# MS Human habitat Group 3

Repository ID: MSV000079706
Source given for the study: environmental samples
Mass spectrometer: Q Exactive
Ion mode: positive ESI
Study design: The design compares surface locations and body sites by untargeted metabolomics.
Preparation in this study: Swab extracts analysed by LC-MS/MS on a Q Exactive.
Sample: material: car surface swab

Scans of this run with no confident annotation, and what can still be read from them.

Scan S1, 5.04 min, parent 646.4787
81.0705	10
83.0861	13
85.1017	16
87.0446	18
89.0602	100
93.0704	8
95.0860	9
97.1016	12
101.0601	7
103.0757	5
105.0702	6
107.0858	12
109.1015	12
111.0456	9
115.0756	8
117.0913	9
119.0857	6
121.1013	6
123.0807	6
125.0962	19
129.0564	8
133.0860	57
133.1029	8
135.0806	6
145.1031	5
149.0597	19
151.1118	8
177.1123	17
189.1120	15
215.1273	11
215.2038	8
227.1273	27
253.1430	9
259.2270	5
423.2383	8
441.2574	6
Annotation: Small ions: 151.1118 C10H15O+, 121.1013 C9H13+, 119.0857 C9H11+, 117.0913 C6H13O2+, 115.0756 C6H11O2+, 109.1015 C8H13+, 107.0858 C8H11+, 105.0702 C8H9+, 103.0757 C5H11O2+, 101.0601 C5H9O2+, 97.1016 C7H13+, 95.0860 C7H11+, 93.0704 C7H9+, 89.0602 C4H9O2+, 87.0446 C4H7O2+, 85.1017 C6H13+, 83.0861 C6H11+, 81.0705 C6H9+. Possible markers: 89.0602 (polyethylene glycol unit).

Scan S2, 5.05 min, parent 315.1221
105.0338	19	C7H5O+
149.0596	100	C9H9O2+
150.0629	12
Annotation: [M+H]+ of C18H18O5; best candidate, uncertain: Diethylene glycol dibenzoate, O=C(OCCOCCOC(=O)c1ccccc1)c1ccccc1.
Chance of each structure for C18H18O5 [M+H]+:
Diethylene glycol dibenzoate, O=C(OCCOCCOC(=O)c1ccccc1)c1ccccc1 (0.54)
other (0.46)

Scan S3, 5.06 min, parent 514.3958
79.0548	3
81.0705	5	C6H9+
83.0497	3
83.0860	5	C6H11+
85.1017	22	C6H13+
87.0446	7	C4H7O2+
89.0602	100	C4H9O2+
90.0635	4
93.0703	4	C7H9+
95.0859	5	C7H11+
97.1016	4
101.0600	3
107.0858	6	C8H11+
109.1015	4
111.0443	4	C6H7O2+
111.0807	3
117.0912	6	C6H13O2+
119.0858	3
121.1013	4
123.0807	3
125.0961	7
127.1481	3
129.0546	4
133.0859	56
134.0892	4
149.0960	3
171.1742	4
177.1121	18	C8H17O4+
215.1270	4
215.2003	9	C13H27O2+
221.1375	3
259.2266	5	C15H31O3+
371.2266	5
497.3688	9	C25H53O9+ loss of NH3
Annotation: [M+NH4]+ of C25H52O9; best candidate, uncertain: CCCCCCCCCOCCOCCOCCOCCOCCOCCOCCOCCO.
Chance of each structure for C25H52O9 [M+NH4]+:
CCCCCCCCCOCCOCCOCCOCCOCCOCCOCCOCCO (0.61)
other (0.39)

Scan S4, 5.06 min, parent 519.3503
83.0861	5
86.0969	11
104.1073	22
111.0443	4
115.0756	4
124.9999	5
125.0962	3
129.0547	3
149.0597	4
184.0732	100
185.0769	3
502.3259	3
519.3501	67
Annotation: Small ions: 104.1073 C5H14NO+, 86.0969 C5H12N+, 83.0861 C6H11+. Possible markers: 104.1073 (choline).

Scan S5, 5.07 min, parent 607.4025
81.0705	6	C6H9+
83.0497	4	C5H7O+
83.0861	13	C6H11+
87.0455	4
89.0602	13	C4H9O2+
93.0703	5	C7H9+
95.0860	6	C7H11+
97.0652	4	C6H9O+
97.1015	5	C7H13+
101.0612	9
103.0757	4	C5H11O2+
107.0871	7
109.1015	7	C8H13+
111.0443	16	C6H7O2+
115.0756	13	C6H11O2+
121.1014	4	C9H13+
125.0963	10
128.0707	4
129.0547	16	C6H9O3+
130.0863	13
133.0860	7
135.0805	4
147.0671	9
189.1146	6
211.0942	5
211.1360	8
215.1274	11	C11H19O4+
227.1274	9	C12H19O4+
229.1432	8	C12H21O4+
421.2186	8
437.2152	4
443.2636	13
444.2671	5
529.3365	5
572.3448	4
607.4043	100	C29H60NaO11+ (precursor)
Annotation: Ion C29H60NaO11+, likely [M+Na]+ of C29H60O11; structure open. Likely class: Organooxygen compounds. This ion alone may not settle the call.

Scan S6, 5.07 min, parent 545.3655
81.0704	1	C6H9+
83.0497	2	C5H7O+
83.0861	7	C6H11+
89.0602	2	C4H9O2+
93.0703	1	C7H9+
95.0859	1	C7H11+
97.0651	1	C6H9O+
97.1017	1	C7H13+
101.0601	7	C5H9O2+
101.0965	1	C6H13O+
107.0859	1	C8H11+
109.1013	1	C8H13+
111.0443	15	C6H7O2+
125.0962	2
129.0546	14	C6H9O3+
133.0860	1
133.1009	1
141.0909	2	C8H13O2+
147.0651	8	C6H11O4+
151.1118	1	C10H15O+
179.1066	2	C11H15O2+
189.1122	1	C9H17O4+
197.1171	1	C11H17O3+
211.1327	5	C12H19O3+
215.1276	6	C11H19O4+
227.1267	1	C10H20NaO4+
229.1431	5	C12H21O4+
297.2091	1
301.2007	1	C16H29O5+
315.2163	3	C17H31O5+
429.2509	1
443.2635	15	C21H40NaO8+
503.3185	6	C24H48NaO9+ loss of C3H6
504.3222	2
529.3370	7	C26H50NaO9+ loss of CH4
545.3658	100	C27H54NaO9+ (precursor)
Annotation: Ion C27H54NaO9+, likely [M+Na]+ of C27H54O9; structure open. This ion alone may not settle the call.

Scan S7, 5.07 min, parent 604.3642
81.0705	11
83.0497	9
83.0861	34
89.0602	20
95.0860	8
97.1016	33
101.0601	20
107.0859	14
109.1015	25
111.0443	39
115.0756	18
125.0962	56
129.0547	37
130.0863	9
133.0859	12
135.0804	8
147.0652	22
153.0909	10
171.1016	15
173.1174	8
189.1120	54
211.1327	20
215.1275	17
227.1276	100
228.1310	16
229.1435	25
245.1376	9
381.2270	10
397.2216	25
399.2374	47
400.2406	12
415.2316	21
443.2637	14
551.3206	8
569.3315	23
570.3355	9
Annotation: Small ions: 173.1174 C9H17O3+, 171.1016 C9H15O3+, 130.0863 C6H12NO2+, 129.0547 C6H9O3+, 115.0756 C6H11O2+, 111.0443 C6H7O2+, 109.1015 C8H13+, 107.0859 C8H11+, 101.0601 C5H9O2+, 97.1016 C7H13+, 95.0860 C7H11+, 89.0602 C4H9O2+, 83.0861 C6H11+, 83.0497 C5H7O+, 81.0705 C6H9+. Possible markers: 89.0602 (polyethylene glycol unit).

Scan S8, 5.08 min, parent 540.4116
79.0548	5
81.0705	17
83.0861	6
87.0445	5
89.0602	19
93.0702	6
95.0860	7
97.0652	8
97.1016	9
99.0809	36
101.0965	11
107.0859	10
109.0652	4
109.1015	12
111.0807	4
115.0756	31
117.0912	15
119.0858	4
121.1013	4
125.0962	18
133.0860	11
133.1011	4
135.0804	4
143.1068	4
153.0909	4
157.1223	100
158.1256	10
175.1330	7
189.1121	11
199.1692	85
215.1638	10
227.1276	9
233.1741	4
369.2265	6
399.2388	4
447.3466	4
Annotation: Candidate ion formulas, none certain: C27H58NO9+, score 0.10. Small ions: 157.1223 C9H17O2+, 117.0912 C6H13O2+, 115.0756 C6H11O2+, 109.1015 C8H13+, 107.0859 C8H11+, 101.0965 C6H13O+, 99.0809 C6H11O+, 97.1016 C7H13+, 97.0652 C6H9O+, 95.0860 C7H11+, 93.0702 C7H9+, 89.0602 C4H9O2+, 87.0445 C4H7O2+, 83.0861 C6H11+, 81.0705 C6H9+. Possible markers: 89.0602 (polyethylene glycol unit).

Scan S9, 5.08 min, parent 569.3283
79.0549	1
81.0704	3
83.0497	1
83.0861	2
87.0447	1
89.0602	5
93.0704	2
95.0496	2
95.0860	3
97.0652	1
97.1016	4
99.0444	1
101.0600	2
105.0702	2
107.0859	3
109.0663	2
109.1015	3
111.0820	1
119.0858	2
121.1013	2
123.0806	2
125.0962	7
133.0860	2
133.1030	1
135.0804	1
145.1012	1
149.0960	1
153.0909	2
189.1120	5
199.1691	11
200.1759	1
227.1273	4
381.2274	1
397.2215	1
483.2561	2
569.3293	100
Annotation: Small ions: 149.0960 C10H13O+, 145.1012 C11H13+, 121.1013 C9H13+, 119.0858 C9H11+, 109.1015 C8H13+, 107.0859 C8H11+, 105.0702 C8H9+, 101.0600 C5H9O2+, 99.0444 C5H7O2+, 97.1016 C7H13+, 97.0652 C6H9O+, 95.0860 C7H11+, 95.0496 C6H7O+, 93.0704 C7H9+, 89.0602 C4H9O2+, 87.0447 C4H7O2+, 83.0861 C6H11+, 83.0497 C5H7O+, 81.0704 C6H9+, 79.0549 C6H7+. Possible markers: 89.0602 (polyethylene glycol unit).

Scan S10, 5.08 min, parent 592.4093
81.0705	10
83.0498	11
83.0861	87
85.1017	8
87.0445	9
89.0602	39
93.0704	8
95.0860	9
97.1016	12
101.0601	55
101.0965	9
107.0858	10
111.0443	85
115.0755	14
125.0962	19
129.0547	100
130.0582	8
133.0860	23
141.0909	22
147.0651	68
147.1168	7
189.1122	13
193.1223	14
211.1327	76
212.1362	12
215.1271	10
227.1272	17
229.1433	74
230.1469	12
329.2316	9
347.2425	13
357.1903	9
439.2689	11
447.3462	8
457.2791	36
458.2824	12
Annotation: Small ions: 147.1168 C11H15+, 141.0909 C8H13O2+, 129.0547 C6H9O3+, 115.0755 C6H11O2+, 111.0443 C6H7O2+, 107.0858 C8H11+, 101.0965 C6H13O+, 101.0601 C5H9O2+, 97.1016 C7H13+, 95.0860 C7H11+, 93.0704 C7H9+, 89.0602 C4H9O2+, 87.0445 C4H7O2+, 85.1017 C6H13+, 83.0861 C6H11+, 83.0498 C5H7O+, 81.0705 C6H9+. Possible markers: 89.0602 (polyethylene glycol unit).

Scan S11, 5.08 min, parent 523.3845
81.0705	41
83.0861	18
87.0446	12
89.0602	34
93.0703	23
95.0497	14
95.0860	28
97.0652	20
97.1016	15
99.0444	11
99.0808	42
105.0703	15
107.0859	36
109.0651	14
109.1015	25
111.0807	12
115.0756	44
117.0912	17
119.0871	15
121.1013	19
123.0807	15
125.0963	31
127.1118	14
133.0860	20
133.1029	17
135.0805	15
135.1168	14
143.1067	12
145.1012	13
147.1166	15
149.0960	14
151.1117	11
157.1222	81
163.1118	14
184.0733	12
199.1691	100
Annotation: Candidate ion formulas, none certain: C27H55O9+, score 0.73. Top candidate: [M+H]+ of C27H54O9. Assuming C27H55O9+: fragment formulas: 199.1691 C12H23O2+, 163.1118 C11H15O+, 157.1222 C9H17O2+, 151.1117 C10H15O+, 149.0960 C10H13O+, 147.1166 C11H15+, 145.1012 C11H13+, 143.1067 C8H15O2+, 135.1168 C10H15+, 127.1118 C8H15O+, 121.1013 C9H13+, 117.0912 C6H13O2+, 115.0756 C6H11O2+, 111.0807 C7H11O+, 109.1015 C8H13+, 109.0651 C7H9O+, 107.0859 C8H11+, 105.0703 C8H9+, 99.0808 C6H11O+, 99.0444 C5H7O2+, 97.1016 C7H13+, 97.0652 C6H9O+, 95.0860 C7H11+, 95.0497 C6H7O+, 93.0703 C7H9+, 89.0602 C4H9O2+, 87.0446 C4H7O2+, 83.0861 C6H11+, 81.0705 C6H9+.

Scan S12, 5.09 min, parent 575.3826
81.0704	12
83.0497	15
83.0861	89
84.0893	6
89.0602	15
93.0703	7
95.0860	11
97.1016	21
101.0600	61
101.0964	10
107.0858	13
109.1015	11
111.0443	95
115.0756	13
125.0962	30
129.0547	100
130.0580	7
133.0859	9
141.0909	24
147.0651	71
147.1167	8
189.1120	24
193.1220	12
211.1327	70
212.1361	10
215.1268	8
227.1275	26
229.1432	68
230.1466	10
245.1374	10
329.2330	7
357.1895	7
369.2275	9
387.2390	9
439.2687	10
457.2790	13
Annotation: Small ions: 147.1167 C11H15+, 141.0909 C8H13O2+, 129.0547 C6H9O3+, 115.0756 C6H11O2+, 111.0443 C6H7O2+, 109.1015 C8H13+, 107.0858 C8H11+, 101.0964 C6H13O+, 101.0600 C5H9O2+, 97.1016 C7H13+, 95.0860 C7H11+, 93.0703 C7H9+, 89.0602 C4H9O2+, 83.0861 C6H11+, 83.0497 C5H7O+, 81.0704 C6H9+. Possible markers: 89.0602 (polyethylene glycol unit).

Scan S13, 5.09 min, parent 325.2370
79.0548	25	C6H7+
81.0705	91	C6H9+
83.0497	11	C5H7O+
83.0861	34	C6H11+
85.1017	21	C6H13+
91.0546	9	C7H7+
93.0703	48	C7H9+
95.0860	100	C7H11+
97.0652	37	C6H9O+
97.1016	25	C7H13+
99.0808	11	C6H11O+
105.0703	9	C8H9+
107.0858	35	C8H11+
109.1015	44	C8H13+
111.0807	10	C7H11O+
111.1171	15	C8H15+
117.0549	18	C5H9O3+
119.0341	49	C4H7O4+
119.0856	10	C9H11+
121.1013	49	C9H13+
123.1170	26	C9H15+
125.0962	8
129.0547	79	C6H9O3+
133.1012	14
135.1168	32	C10H15+
137.1324	17	C10H17+
147.1168	9	C11H15+
149.1325	19	C11H17+
155.1430	26	C10H19O+
167.1430	9	C11H19O+
205.1949	21	C15H25+
209.1898	36	C14H25O+
229.1794	16	C13H25O3+ loss of C6H8O
291.1956	9	C18H27O3+ loss of CH6O
307.2273	19	C19H31O3+ loss of H2O
325.2372	43	C19H33O4+ (precursor)
Annotation: A weak lead: MG 16:3, C19H32O4, [M+H]+.

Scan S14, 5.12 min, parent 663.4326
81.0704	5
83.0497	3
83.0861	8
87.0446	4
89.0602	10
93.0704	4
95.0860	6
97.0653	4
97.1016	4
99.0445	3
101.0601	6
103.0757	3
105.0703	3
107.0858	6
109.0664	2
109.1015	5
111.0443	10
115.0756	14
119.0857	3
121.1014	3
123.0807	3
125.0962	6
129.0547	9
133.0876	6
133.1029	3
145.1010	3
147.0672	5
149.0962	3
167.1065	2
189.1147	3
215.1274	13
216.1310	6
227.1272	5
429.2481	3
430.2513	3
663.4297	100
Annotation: Candidate ion formulas, none certain: C35H59N4O8+, score 0.11. Small ions: 149.0962 C10H13O+, 147.0672 C7H7N4+, 145.1010 C11H13+, 129.0547 C6H9O3+, 121.1014 C9H13+, 119.0857 C9H11+, 115.0756 C6H11O2+, 111.0443 C6H7O2+, 109.1015 C8H13+, 107.0858 C8H11+, 105.0703 C8H9+, 103.0757 C5H11O2+, 101.0601 C5H9O2+, 99.0445 C5H7O2+, 97.1016 C7H13+, 97.0653 C6H9O+, 95.0860 C7H11+, 93.0704 C7H9+, 89.0602 C4H9O2+, 87.0446 C4H7O2+, 83.0861 C6H11+, 83.0497 C5H7O+, 81.0704 C6H9+. Possible markers: 89.0602 (polyethylene glycol unit).

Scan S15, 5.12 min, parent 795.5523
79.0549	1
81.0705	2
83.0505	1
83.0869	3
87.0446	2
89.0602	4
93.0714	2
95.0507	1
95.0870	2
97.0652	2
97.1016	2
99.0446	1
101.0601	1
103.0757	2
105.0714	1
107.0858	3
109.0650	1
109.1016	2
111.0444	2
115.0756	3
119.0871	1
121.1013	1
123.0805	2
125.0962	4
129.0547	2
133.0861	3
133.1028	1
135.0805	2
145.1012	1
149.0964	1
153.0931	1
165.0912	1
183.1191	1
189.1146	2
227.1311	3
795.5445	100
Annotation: Small ions: 149.0964 C10H13O+, 145.1012 C11H13+, 129.0547 C6H9O3+, 121.1013 C9H13+, 115.0756 C6H11O2+, 111.0444 C6H7O2+, 109.1016 C8H13+, 109.0650 C7H9O+, 107.0858 C8H11+, 103.0757 C5H11O2+, 101.0601 C5H9O2+, 99.0446 C5H7O2+, 97.1016 C7H13+, 97.0652 C6H9O+, 89.0602 C4H9O2+, 87.0446 C4H7O2+, 81.0705 C6H9+. Possible markers: 89.0602 (polyethylene glycol unit).
